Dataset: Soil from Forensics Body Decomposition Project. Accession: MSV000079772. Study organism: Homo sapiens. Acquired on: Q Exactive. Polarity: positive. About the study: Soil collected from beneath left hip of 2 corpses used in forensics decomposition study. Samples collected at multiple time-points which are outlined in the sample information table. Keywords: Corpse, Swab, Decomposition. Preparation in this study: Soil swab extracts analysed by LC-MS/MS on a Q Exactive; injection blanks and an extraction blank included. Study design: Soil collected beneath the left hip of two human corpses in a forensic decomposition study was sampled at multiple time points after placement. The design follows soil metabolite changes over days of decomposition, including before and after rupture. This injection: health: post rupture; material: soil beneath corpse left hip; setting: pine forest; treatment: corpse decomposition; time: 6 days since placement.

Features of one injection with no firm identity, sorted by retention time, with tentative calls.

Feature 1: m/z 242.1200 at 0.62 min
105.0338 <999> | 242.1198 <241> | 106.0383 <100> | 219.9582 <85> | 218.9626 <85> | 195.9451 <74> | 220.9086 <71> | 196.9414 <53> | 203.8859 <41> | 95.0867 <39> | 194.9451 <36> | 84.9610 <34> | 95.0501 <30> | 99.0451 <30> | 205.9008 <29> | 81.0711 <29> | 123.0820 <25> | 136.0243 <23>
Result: Tentative formulas, best first: C12H20NO2S+ (41% of fragment height).

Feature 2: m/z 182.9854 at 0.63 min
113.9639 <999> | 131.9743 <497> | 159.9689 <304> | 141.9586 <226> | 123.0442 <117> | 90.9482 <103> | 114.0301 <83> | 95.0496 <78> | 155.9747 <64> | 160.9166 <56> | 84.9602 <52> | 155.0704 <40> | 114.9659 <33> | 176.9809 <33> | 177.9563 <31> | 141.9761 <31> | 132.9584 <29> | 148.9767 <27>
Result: Reads as inorganic or metal-containing ion.

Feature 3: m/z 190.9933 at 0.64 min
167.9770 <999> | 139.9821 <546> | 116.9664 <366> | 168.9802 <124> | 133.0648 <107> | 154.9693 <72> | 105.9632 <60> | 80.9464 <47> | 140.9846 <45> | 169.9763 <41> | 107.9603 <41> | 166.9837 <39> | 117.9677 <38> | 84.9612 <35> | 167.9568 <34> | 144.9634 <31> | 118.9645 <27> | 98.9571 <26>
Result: Reads as inorganic or metal-containing ion.

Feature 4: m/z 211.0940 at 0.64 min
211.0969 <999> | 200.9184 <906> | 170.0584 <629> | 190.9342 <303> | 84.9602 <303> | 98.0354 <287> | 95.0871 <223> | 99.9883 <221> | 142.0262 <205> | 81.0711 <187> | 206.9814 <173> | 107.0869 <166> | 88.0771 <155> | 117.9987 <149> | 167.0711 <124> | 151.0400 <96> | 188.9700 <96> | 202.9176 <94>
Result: Tentative composition C11H15O4+.

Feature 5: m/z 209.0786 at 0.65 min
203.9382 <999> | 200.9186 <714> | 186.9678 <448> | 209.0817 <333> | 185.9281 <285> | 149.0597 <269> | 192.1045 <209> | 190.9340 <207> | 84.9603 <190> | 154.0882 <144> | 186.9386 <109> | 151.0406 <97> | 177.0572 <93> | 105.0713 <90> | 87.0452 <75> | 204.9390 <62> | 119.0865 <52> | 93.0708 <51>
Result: Small ions: 93.0708 C7H9+, 87.0452 C4H7O2+.

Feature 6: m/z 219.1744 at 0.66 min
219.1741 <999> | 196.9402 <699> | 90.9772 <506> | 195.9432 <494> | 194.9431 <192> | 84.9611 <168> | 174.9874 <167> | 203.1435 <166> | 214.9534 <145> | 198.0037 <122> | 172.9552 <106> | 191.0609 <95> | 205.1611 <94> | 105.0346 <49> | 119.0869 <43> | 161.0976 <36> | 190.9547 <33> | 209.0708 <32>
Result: Tentative composition C15H23O+. This spectrum alone may not be enough to confirm it. Much of the strong signal is not assigned to this ion.

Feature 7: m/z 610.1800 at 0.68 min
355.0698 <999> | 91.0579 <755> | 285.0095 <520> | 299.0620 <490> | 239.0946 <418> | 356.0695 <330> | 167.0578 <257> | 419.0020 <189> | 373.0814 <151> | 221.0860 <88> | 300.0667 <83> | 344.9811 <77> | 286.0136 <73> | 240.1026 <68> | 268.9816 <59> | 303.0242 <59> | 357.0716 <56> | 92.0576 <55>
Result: Reads as siloxane background ion.

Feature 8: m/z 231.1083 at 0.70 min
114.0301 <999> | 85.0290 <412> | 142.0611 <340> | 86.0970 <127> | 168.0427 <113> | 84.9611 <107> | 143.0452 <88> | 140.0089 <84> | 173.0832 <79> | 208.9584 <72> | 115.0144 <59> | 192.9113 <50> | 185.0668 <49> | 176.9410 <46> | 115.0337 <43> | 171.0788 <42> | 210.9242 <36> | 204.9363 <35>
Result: Small ions: 143.0452 C5H7N2O3+, 142.0611 C5H8N3O2+. Tentative formulas, best first: C8H15N4O4+ (60% of fragment height).

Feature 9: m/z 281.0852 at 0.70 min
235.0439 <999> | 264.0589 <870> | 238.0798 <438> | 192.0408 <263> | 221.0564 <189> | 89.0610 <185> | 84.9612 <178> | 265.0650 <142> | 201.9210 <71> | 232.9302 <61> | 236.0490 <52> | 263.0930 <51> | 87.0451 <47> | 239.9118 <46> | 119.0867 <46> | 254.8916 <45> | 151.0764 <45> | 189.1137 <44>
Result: Neutral losses: NH3 to 264.0589, HNCO to 238.0798, C2H6O to 235.0439. Tentative formulas, best first: C9H14N4NaO5+ (53% of fragment height).

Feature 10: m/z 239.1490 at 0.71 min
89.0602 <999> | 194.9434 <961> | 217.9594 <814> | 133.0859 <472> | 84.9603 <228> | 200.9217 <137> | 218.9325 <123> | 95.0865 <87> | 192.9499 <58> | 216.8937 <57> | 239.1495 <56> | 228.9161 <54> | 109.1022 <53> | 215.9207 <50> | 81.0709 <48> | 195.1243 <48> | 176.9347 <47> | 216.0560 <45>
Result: Tentatively pentaethylene glycol, OCCOCCOCCOCCOCCO (C10H22O6, [M+H]+). Much of the strong signal is not assigned to this ion.

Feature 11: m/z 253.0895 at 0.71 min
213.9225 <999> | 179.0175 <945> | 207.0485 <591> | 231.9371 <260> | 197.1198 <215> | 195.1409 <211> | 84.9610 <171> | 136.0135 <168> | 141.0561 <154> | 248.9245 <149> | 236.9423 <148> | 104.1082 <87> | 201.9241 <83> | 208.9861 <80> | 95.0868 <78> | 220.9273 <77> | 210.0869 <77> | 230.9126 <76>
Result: Neutral losses: C2H6O to 207.0485. Small ions: 95.0868 C7H11+.

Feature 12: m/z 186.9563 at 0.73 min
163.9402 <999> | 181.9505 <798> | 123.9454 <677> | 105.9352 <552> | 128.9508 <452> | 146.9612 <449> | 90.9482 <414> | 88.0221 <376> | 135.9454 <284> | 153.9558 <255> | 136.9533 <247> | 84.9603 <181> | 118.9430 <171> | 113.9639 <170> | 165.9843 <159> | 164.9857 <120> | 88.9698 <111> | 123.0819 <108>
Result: Reads as inorganic or metal-containing ion.

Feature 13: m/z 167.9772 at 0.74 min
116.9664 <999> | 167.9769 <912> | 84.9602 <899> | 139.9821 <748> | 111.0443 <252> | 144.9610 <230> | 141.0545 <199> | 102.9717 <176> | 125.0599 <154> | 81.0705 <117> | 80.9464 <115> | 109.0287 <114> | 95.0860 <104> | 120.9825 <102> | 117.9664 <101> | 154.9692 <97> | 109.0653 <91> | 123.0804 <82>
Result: Reads as inorganic or metal-containing ion.

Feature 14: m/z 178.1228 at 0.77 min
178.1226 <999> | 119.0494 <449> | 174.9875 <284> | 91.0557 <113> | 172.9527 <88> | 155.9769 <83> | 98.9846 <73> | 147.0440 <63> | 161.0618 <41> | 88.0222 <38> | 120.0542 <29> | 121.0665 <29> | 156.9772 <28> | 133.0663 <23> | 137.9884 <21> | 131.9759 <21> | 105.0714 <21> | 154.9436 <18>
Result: Neutral losses: C3H9N to 119.0494. Tentative composition C11H16NO+.

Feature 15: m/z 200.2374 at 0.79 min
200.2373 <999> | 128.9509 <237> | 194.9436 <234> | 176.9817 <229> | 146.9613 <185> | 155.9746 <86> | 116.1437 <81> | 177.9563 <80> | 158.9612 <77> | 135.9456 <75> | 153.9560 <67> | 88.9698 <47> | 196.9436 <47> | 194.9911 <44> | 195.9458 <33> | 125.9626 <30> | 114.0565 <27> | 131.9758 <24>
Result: Reads as inorganic or metal-containing ion.

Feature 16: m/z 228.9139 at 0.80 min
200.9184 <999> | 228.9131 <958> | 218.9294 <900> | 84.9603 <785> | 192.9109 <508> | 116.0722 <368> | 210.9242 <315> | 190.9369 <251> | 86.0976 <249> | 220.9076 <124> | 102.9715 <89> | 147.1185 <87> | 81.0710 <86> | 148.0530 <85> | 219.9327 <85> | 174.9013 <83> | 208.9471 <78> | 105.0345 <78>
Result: Reads as inorganic or metal-containing ion.

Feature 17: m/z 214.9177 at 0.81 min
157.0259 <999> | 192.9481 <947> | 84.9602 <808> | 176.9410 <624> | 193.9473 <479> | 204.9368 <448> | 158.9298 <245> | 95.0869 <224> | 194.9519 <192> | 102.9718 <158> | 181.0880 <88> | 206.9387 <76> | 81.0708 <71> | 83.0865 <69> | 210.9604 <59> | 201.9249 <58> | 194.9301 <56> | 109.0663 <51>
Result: Reads as inorganic or metal-containing ion.

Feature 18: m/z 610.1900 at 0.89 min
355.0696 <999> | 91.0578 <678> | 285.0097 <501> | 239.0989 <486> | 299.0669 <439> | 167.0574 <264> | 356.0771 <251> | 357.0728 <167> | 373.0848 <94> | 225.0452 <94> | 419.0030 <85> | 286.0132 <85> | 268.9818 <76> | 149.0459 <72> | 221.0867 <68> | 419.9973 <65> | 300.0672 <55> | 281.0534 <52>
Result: Reads as siloxane background ion.

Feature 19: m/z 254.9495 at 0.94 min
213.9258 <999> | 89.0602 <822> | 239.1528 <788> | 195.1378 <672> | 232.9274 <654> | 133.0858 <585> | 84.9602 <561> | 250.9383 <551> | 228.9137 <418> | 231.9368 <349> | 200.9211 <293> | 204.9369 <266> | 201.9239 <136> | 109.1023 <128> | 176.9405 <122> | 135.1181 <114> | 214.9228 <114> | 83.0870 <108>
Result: Reads as inorganic or metal-containing ion.

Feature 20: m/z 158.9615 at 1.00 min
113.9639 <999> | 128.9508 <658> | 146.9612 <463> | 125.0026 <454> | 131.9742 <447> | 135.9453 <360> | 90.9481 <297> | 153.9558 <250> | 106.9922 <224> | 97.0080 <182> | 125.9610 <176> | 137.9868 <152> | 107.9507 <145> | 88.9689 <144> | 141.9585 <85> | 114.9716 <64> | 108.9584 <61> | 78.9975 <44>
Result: Reads as inorganic or metal-containing ion.

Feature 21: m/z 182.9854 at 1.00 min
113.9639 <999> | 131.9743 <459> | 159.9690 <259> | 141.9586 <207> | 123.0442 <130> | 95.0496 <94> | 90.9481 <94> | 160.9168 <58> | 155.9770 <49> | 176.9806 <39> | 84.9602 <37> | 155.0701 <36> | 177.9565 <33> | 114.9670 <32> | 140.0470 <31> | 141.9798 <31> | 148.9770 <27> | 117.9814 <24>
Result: Reads as inorganic or metal-containing ion.

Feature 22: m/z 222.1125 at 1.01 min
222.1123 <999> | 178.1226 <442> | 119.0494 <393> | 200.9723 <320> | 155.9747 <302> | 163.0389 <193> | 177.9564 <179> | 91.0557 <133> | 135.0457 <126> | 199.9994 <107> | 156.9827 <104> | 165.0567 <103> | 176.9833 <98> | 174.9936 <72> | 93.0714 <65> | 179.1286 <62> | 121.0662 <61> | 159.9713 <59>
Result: Neutral losses: CO2 to 178.1226, C3H9N to 163.0389. The ion is C12H16NO3+.

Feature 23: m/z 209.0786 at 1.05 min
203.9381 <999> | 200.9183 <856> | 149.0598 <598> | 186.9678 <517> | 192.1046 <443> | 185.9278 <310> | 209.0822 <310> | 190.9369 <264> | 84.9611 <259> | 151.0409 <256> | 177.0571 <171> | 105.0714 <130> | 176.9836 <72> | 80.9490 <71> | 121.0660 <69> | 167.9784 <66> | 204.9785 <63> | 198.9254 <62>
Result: Tentative composition C9H14NaO4+. This spectrum alone may not be enough to confirm it. Much of the strong signal is not assigned to this ion.

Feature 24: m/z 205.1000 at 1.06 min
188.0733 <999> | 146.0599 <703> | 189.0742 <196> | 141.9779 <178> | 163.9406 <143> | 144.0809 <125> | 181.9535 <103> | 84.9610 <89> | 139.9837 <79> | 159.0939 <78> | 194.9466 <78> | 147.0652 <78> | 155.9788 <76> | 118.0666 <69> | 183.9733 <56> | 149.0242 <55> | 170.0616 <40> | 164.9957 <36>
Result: Neutral losses: NH3 to 188.0733.

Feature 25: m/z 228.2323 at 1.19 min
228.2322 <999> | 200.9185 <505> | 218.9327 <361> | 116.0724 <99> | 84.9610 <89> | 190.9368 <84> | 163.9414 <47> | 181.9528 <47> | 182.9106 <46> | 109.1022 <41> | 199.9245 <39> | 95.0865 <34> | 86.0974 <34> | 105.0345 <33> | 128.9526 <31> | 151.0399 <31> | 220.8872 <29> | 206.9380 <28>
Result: The ion is C14H30NO+. This scan alone may not settle the call.
